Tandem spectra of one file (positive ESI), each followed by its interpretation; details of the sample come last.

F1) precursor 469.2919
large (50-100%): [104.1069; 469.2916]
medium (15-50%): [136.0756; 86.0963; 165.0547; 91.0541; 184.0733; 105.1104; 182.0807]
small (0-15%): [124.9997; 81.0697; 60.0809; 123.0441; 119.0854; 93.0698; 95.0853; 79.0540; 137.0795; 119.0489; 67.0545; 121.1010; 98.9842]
Low-mass fragments fit 136.0756 C8H10NO+, 123.0441 C7H7O2+, 121.1010 C9H13+, 119.0854 C9H11+, 104.1069 C5H14NO+, 95.0853 C7H11+, 93.0698 C7H9+, 91.0541 C7H7+, 86.0963 C5H12N+, 81.0697 C6H9+, 79.0540 C6H7+, 67.0545 C5H7+, 60.0809 C3H10N+. RT 473 s.

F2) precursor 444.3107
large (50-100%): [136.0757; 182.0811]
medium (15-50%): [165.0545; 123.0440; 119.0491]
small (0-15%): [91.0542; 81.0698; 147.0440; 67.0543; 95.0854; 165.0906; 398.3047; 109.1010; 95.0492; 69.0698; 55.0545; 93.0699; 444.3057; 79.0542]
A weak lead: FA 18:2 amide of tyrosine, C27H41NO4, [M+H]+. Estimated probability 0.59. RT 474 s.
Peaks:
444.3057: precursor
398.3047: C26H40NO2+ loss of CH2O2
182.0811: C9H12NO3+
165.0906: C10H13O2+
165.0545: C9H9O3+
147.0440: C9H7O2+
136.0757: C8H10NO+
123.0440: C7H7O2+
119.0491: C8H7O+
95.0854: C7H11+
91.0542: C7H7+
81.0698: C6H9+
67.0543: C5H7+

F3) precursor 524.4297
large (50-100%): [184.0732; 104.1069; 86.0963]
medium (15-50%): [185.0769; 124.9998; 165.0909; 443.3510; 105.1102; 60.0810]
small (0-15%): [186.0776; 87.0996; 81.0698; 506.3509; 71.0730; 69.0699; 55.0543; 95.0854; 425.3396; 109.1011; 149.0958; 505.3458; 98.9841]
Low-mass fragments fit 104.1069 C5H14NO+, 86.0963 C5H12N+, 81.0698 C6H9+, 60.0810 C3H10N+. RT 474 s.

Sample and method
Species: Mus musculus
Mass spectrometer: Q Exactive
Study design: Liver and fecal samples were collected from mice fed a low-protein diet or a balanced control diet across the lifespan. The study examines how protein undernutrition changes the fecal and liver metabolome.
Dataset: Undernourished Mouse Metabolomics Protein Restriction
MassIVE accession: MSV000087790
